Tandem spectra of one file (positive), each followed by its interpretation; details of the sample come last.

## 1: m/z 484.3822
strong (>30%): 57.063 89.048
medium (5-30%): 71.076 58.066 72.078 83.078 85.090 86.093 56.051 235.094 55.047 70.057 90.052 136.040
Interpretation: Ion formula probably C24H54NO8+. This scan alone may not settle the call. Much of the strong signal is not assigned to this ion. RT 2.4 min.

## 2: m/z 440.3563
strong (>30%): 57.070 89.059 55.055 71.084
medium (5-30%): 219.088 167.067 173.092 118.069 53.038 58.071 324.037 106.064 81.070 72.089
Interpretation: Likely formula C22H46O7 ([M+NH4]+, ion C22H50NO7+). This scan alone may not settle the call. Estimated probability 0.90. RT 2.4 min.
Assigned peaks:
- 53.038 C4H5+
- 55.055 C4H7+
- 57.070 C4H9+
- 71.084 C5H11+
- 81.070 C6H9+
- 89.059 C4H9O2+
Chance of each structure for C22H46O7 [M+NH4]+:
- 0.47 CCCCCCCCCCOCCOCCOCCOCCOCCOCCO
- 0.04 CC(C)CCCCCCCOCCOCCOCCOCCOCCOCCO
- 0.49 not listed

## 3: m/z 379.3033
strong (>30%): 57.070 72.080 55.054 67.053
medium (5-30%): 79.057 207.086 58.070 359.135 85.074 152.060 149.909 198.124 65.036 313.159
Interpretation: Likely formula C20H42O6 ([M+H]+, ion C20H43O6+). This scan alone may not settle the call. Estimated probability 0.80. RT 2.4 min.
Assigned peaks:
- 55.054 C4H7+
- 57.070 C4H9+
- 67.053 C5H7+
Chance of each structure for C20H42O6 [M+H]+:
- 0.33 2-[2-[2-[2-(2-decoxyethoxy)ethoxy]ethoxy]ethoxy]ethanol, CCCCCCCCCCOCCOCCOCCOCCOCCO
- 0.04 CCCCCCC(C)CCOCCOCCOCCOCCOCCO
- 0.63 not listed

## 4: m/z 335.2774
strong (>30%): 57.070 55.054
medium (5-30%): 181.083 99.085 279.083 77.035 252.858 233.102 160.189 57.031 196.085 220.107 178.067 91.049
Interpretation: Likely formula C18H38O5 ([M+H]+, ion C18H39O5+). This scan alone may not settle the call. Estimated probability 0.92. RT 2.4 min.
Assigned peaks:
- 55.054 C4H7+
- 57.070 C4H9+
Chance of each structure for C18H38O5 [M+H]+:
- 0.42 2-[2-[2-(2-decoxyethoxy)ethoxy]ethoxy]ethanol, CCCCCCCCCCOCCOCCOCCOCCO
- 0.05 2-[2-[2-[2-(3-methylnonoxy)ethoxy]ethoxy]ethoxy]ethanol, CCCCCCC(C)CCOCCOCCOCCOCCO
- 0.53 not listed

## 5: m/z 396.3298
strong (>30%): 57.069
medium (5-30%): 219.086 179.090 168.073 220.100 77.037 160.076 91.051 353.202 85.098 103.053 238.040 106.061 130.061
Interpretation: Ion formula probably C20H46NO6+. This scan alone may not settle the call. RT 2.4 min.

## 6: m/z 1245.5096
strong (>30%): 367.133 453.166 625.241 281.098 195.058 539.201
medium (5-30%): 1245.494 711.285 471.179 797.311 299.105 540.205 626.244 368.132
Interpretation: Likely formula C56H86O29 ([M+Na]+, ion C56H86NaO29+). This scan alone may not settle the call. Estimated probability 0.85. RT 2.4 min.
Assigned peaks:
- 281.098 C12H18NaO6+
Chance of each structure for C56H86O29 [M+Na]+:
- 0.18 CC(O)CC(=O)OC(C)CC(=O)OC(C)CC(=O)OC(C)CC(=O)OC(C)CC(=O)OC(C)CC(=O)OC(C)CC(=O)OC(C)CC(=O)OC(C)CC(=O)OC(C)CC(=O)OC(C)CC(=O)OC(C)CC(=O)OC(C)CC(=O)OC(C)CC(=O)O (in silico)
- 0.82 not listed

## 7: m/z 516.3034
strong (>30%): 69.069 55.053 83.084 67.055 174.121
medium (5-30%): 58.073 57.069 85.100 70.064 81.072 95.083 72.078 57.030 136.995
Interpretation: Fragments with one fitting formula: 85.100 C6H13+, 83.084 C6H11+, 70.064 C4H8N+, 69.069 C5H9+, 67.055 C5H7+, 57.069 C4H9+, 55.053 C4H7+. No confident formula. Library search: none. RT 2.5 min.

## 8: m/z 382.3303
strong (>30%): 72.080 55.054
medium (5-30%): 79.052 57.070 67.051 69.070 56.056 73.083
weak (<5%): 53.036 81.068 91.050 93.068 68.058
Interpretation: Formula candidates: C23H44NO3+ 0.78. If right, neutral C23H43NO3, [M+H]+. Assuming C23H44NO3+: fragment formulas: 72.080 C4H10N+, 69.070 C5H9+, 57.070 C4H9+, 55.054 C4H7+. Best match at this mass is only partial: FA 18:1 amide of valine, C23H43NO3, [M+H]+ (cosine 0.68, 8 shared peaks). RT 2.5 min.

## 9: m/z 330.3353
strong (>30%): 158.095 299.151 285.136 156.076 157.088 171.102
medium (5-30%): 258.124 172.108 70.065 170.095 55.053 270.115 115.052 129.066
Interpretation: Composition C20H44NO2+; not identified further. This scan alone may not settle the call. Much of the strong signal is not assigned to this ion. RT 2.5 min.

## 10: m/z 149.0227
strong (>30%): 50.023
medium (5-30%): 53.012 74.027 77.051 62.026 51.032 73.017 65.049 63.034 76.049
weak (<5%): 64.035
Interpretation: Ion formula probably C8H5O3+. Much of the strong signal is not assigned to this ion. RT 2.5 min.

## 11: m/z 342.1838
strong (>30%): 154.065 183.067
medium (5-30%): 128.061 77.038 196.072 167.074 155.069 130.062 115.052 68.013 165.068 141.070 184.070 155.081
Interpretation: Fragments with one fitting formula: 141.070 C11H9+, 77.038 C6H5+, 68.013 C3H2NO+. Formula candidates: C16H28N3O3S+ 0.23. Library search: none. RT 2.6 min.

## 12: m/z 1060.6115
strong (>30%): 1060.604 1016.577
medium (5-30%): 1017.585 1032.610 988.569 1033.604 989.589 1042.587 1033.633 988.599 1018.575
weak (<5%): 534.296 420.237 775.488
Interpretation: Losses from the precursor: HCN to 1033.604, CO to 1032.610. No confident formula. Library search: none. RT 2.6 min.

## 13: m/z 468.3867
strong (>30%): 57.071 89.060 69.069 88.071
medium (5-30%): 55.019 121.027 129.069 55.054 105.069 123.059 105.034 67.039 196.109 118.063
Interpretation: Tentatively Hexaethylene glycol monododecyl ether, CCCCCCCCCCCCOCCOCCOCCOCCOCCOCCO or a related isomer (C24H50O7, [M+NH4]+). This scan alone may not settle the call. Estimated probability 0.63. RT 2.6 min.
Assigned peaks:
- 55.019 C3H3O+
- 55.054 C4H7+
- 57.071 C4H9+
- 69.069 C5H9+
- 105.034 C7H5O+
- 105.069 C8H9+
- 121.027 C7H5O2+
- 129.069 C10H9+
Chance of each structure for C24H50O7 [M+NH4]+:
- 0.63 Hexaethylene glycol monododecyl ether, CCCCCCCCCCCCOCCOCCOCCOCCOCCOCCO
- 0.37 not listed

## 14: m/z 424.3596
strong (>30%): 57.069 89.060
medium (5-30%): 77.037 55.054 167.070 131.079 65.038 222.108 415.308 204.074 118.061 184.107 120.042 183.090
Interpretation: Tentatively Laureth-5, CCCCCCCCCCCCOCCOCCOCCOCCOCCO or a related isomer (C22H46O6, [M+NH4]+). This scan alone may not settle the call. Estimated probability 0.51. RT 2.6 min.
Assigned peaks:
- 55.054 C4H7+
- 57.069 C4H9+
- 65.038 C5H5+
- 77.037 C6H5+
Chance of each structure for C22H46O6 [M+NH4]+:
- 0.51 Laureth-5, CCCCCCCCCCCCOCCOCCOCCOCCOCCO
- 0.04 CCCCCCCCC(C)CCOCCOCCOCCOCCOCCO
- 0.04 CCCCCCC(C)CCCCOCCOCCOCCOCCOCCO
- 0.03 CCCCCC(C)CCCCCOCCOCCOCCOCCOCCO
- 0.38 not listed

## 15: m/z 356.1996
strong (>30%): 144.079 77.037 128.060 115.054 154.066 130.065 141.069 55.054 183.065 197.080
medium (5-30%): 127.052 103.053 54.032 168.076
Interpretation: Fragments with one fitting formula: 130.065 C9H8N+, 55.054 C4H7+, 54.032 C3H4N+. No confident formula. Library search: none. RT 2.6 min.

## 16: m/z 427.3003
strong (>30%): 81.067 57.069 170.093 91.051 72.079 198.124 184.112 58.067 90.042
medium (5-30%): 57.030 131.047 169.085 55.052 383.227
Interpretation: Fragments with one fitting formula: 72.079 C4H10N+, 57.069 C4H9+, 55.052 C4H7+. No confident formula. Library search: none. RT 2.7 min.

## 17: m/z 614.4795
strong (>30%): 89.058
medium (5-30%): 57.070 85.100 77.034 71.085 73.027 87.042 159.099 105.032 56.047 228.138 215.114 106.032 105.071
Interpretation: Ion formula probably C31H68NO10+. This scan alone may not settle the call. Much of the strong signal is not assigned to this ion. RT 2.7 min.

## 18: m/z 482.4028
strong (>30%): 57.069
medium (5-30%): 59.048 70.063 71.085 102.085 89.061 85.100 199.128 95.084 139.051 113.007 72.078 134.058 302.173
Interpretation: Composition C25H56NO7+; not identified further. This scan alone may not settle the call. Estimated probability 0.92. RT 2.7 min.
Assigned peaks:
- 57.069 C4H9+
- 59.048 C3H7O+
- 71.085 C5H11+
- 85.100 C6H13+
- 95.084 C7H11+
- 113.007 CH5O6+

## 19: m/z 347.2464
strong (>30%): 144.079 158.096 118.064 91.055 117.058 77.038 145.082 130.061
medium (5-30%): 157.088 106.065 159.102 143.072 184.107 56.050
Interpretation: Ion formula probably C24H31N2+. Estimated probability 0.57. RT 2.8 min.
Assigned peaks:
- 56.050 C3H6N+
- 77.038 C6H5+
- 91.055 C7H7+
- 106.065 C7H8N+
- 118.064 C8H8N+
- 144.079 C10H10N+
- 158.096 C11H12N+
Chance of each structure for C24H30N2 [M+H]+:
- 0.16 CC1=CC(C)(C)Nc2ccc(C3(C)CC(C)(C)Nc4ccccc43)cc21
- 0.84 not listed

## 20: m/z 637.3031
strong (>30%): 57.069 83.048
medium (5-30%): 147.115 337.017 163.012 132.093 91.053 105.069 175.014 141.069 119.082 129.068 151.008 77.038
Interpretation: Fragments with one fitting formula: 57.069 C4H9+. No confident formula. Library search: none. RT 2.9 min.

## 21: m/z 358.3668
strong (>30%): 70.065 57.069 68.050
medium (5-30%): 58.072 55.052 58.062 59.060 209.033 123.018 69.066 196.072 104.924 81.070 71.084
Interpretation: Tentatively Stearyldiethanolamine, CCCCCCCCCCCCCCCCCCN(CCO)CCO or a related isomer (C22H47NO2, [M+H]+). Estimated probability 0.52. RT 2.9 min.
Assigned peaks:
- 55.052 C4H7+
- 57.069 C4H9+
- 68.050 C4H6N+
- 70.065 C4H8N+
- 71.084 C5H11+
- 81.070 C6H9+
Chance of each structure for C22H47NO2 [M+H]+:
- 0.52 Stearyldiethanolamine, CCCCCCCCCCCCCCCCCCN(CCO)CCO
- 0.48 not listed

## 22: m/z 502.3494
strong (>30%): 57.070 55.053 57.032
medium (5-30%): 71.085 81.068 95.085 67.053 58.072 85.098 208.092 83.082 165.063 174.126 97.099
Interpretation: Fragments with one fitting formula: 71.085 C5H11+, 57.070 C4H9+, 57.032 C3H5O+, 55.053 C4H7+. No confident formula. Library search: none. RT 2.9 min.

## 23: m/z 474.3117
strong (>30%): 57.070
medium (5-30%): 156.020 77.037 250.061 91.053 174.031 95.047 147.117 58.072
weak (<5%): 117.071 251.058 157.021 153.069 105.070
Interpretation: Ion formula probably C28H45NO3P+. Estimated probability 0.79. RT 3.0 min.
Assigned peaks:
- 57.070 C4H9+
- 77.037 C6H5+
- 91.053 C7H7+
- 117.071 C9H9+
- 147.117 C11H15+
- 174.031 C6H9NO3P+
- 250.061 C12H13NO3P+
Chance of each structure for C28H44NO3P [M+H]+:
- 0.15 CC(C)(C)c1ccc(OP(N)(=O)Oc2ccc(C(C)(C)C)cc2C(C)(C)C)c(C(C)(C)C)c1 (in silico)
- 0.85 not listed

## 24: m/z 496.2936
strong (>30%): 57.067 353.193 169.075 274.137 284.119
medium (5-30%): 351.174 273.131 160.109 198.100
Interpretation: Ion formula probably C28H44NNaO3P+. Another ion of the same compound would help confirm this. RT 3.0 min.

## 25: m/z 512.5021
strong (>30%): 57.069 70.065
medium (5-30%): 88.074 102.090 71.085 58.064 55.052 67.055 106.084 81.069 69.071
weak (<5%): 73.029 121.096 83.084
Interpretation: Formula candidates: C32H66NO3+ 0.81. Assuming C32H66NO3+: peaks explained: 106.084 C4H12NO2+, 102.090 C5H12NO+, 88.074 C4H10NO+, 83.084 C6H11+, 81.069 C6H9+, 73.029 C3H5O2+, 71.085 C5H11+, 70.065 C4H8N+, 69.071 C5H9+, 67.055 C5H7+, 58.064 C3H8N+, 57.069 C4H9+. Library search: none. RT 3.0 min.

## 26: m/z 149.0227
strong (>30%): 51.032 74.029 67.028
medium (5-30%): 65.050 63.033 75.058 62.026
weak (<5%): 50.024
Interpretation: Ion formula probably C8H5O3+. This scan alone may not settle the call. Much of the strong signal is not assigned to this ion. RT 3.1 min.

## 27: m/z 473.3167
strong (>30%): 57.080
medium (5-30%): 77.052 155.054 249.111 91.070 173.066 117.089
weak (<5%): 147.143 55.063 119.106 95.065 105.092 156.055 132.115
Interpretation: Composition C29H46O3P+; not identified further. This scan alone may not settle the call. Much of the strong signal is not assigned to this ion. RT 3.1 min.

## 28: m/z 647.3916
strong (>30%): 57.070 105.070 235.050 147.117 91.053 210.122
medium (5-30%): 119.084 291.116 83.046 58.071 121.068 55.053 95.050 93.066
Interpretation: Fragments with one fitting formula: 105.070 C8H9+, 57.070 C4H9+, 55.053 C4H7+. No confident formula. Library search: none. RT 3.2 min.

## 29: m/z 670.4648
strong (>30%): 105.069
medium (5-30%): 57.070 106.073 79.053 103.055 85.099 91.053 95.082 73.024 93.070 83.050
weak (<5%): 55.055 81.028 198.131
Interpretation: Ion formula probably C40H64NO7+. Estimated probability 0.54. RT 3.2 min.
Assigned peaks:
- 55.055 C4H7+
- 57.070 C4H9+
- 79.053 C6H7+
- 83.050 C5H7O+
- 91.053 C7H7+
- 93.070 C7H9+
- 103.055 C8H7+
- 105.069 C8H9+
Chance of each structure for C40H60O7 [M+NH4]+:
- 0.38 CCCCCCCCCCCCCCCCCC(=O)OCC(O)C1OC(c2ccc(C)cc2)OC2COC(c3ccc(C)cc3)OC21
- 0.62 not listed

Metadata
Species: Antarctic bacteria
Mass spectrometer: Agilent QTOF
Medium: M2
Study: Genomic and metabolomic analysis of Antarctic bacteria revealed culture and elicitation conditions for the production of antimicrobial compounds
